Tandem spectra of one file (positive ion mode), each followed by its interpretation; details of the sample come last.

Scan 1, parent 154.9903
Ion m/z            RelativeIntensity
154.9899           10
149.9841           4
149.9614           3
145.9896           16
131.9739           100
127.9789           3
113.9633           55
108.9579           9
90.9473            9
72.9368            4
Reads as inorganic or metal-containing ion. Confidence 0.80. RT 444 s.

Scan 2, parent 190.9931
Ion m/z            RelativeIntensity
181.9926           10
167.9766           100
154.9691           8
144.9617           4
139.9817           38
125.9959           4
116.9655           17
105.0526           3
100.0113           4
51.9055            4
Reads as inorganic or metal-containing ion. Confidence 0.80. RT 445 s.

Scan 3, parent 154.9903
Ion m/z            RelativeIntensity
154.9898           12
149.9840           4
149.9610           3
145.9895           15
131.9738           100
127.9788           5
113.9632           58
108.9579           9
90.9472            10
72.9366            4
Reads as inorganic or metal-containing ion. Confidence 0.80. RT 447 s.

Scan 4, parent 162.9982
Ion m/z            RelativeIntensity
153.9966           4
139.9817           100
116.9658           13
Reads as inorganic or metal-containing ion. This scan alone may not settle the call. Confidence 0.59. RT 447 s.

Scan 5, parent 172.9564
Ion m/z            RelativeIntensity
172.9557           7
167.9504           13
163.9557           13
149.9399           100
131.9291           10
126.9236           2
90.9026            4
Reads as inorganic or metal-containing ion. Confidence 0.80. RT 448 s.

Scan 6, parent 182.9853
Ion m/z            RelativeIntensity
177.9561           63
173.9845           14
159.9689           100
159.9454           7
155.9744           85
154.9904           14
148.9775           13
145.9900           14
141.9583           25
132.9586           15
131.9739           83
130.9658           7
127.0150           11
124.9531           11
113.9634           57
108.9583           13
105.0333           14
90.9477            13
Reads as inorganic or metal-containing ion. Confidence 0.80. RT 449 s.

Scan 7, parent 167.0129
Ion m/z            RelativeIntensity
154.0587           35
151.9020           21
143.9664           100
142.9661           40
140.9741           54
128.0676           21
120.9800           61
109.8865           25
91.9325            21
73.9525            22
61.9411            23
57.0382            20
Reads as inorganic or metal-containing ion. This scan alone may not settle the call. Confidence 0.60. RT 449 s.

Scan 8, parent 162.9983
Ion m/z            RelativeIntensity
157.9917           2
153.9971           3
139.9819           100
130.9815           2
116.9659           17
Reads as inorganic or metal-containing ion. This scan alone may not settle the call. Confidence 0.56. RT 455 s.

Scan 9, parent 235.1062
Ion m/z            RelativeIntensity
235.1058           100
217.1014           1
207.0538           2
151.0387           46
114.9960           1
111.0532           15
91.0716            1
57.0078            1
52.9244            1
Best ion formula, uncertain: C12H15N2O3+. This scan alone may not settle the call. Confidence 0.65. RT 456 s.
Annotated peaks: 151.0387: C8H7O3+; 235.1058: precursor

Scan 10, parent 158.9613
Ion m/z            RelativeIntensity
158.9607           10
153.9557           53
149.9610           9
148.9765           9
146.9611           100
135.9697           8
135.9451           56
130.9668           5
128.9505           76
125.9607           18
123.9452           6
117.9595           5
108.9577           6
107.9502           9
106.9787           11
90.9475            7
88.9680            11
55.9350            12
Reads as inorganic or metal-containing ion. Confidence 0.80. RT 458 s.

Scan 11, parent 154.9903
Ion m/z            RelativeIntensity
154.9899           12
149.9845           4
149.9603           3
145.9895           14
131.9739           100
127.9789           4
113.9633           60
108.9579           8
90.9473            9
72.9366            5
Reads as inorganic or metal-containing ion. Confidence 0.80. RT 459 s.

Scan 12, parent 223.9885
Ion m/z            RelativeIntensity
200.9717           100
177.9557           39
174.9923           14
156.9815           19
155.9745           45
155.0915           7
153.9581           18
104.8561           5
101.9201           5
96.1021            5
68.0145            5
Reads as inorganic or metal-containing ion. Confidence 0.80. RT 460 s.

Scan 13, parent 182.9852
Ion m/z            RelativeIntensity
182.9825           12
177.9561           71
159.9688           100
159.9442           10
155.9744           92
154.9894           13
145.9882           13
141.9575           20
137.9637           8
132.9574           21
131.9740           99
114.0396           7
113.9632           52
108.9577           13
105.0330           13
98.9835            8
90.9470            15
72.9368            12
Reads as inorganic or metal-containing ion. Confidence 0.80. RT 462 s.

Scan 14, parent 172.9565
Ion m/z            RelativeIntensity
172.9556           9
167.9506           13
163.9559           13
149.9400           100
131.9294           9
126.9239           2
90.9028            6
Reads as inorganic or metal-containing ion. Confidence 0.80. RT 463 s.

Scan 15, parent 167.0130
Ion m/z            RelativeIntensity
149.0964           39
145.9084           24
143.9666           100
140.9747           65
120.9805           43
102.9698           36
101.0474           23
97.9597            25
Reads as inorganic or metal-containing ion. Confidence 0.80. RT 464 s.

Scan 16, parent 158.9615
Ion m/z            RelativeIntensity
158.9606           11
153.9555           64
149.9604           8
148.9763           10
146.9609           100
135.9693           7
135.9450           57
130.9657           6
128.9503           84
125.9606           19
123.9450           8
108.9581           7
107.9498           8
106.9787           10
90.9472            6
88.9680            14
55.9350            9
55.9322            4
Reads as inorganic or metal-containing ion. Confidence 0.80. RT 465 s.

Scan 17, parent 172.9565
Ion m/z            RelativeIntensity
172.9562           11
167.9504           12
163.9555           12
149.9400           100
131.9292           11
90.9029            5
Reads as inorganic or metal-containing ion. Confidence 0.80. RT 465 s.

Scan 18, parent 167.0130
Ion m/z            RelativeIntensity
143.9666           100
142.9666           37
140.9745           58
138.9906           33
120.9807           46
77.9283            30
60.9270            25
Reads as inorganic or metal-containing ion. Confidence 0.80. RT 466 s.

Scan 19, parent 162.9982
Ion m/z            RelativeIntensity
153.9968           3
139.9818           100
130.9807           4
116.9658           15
Reads as inorganic or metal-containing ion. This scan alone may not settle the call. Confidence 0.60. RT 467 s.

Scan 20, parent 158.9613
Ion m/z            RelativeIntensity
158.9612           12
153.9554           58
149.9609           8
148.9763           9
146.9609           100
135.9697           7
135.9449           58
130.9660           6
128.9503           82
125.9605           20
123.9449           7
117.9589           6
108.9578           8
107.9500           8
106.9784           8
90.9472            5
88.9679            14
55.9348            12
Reads as inorganic or metal-containing ion. Confidence 0.80. RT 469 s.

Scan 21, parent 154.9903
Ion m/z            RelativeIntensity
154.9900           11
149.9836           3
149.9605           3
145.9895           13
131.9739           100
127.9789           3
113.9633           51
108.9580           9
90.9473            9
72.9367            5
Reads as inorganic or metal-containing ion. Confidence 0.80. RT 470 s.

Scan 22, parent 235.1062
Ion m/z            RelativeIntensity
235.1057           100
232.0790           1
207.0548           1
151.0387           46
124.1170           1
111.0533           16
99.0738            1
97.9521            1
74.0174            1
Best ion formula, uncertain: C12H15N2O3+. This scan alone may not settle the call. Confidence 0.65. RT 471 s.
Annotated peaks: 151.0387: C8H7O3+; 235.1057: precursor

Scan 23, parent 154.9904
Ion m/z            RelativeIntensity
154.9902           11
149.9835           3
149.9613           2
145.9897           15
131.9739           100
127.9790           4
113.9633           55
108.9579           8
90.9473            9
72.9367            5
Reads as inorganic or metal-containing ion. Confidence 0.80. RT 472 s.

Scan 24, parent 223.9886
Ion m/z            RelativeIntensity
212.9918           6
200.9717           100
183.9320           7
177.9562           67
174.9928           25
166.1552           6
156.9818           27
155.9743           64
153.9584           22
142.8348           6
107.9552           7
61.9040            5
Reads as inorganic or metal-containing ion. Confidence 0.80. RT 473 s.

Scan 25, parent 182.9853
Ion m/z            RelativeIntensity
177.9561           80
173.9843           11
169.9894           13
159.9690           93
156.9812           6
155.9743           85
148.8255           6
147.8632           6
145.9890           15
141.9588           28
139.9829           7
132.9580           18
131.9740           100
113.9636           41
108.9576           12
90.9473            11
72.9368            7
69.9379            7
Reads as inorganic or metal-containing ion. Confidence 0.80. RT 474 s.

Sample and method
Acquired on: LTQ Orbitrap Elite
Run type: pooled QC
Title: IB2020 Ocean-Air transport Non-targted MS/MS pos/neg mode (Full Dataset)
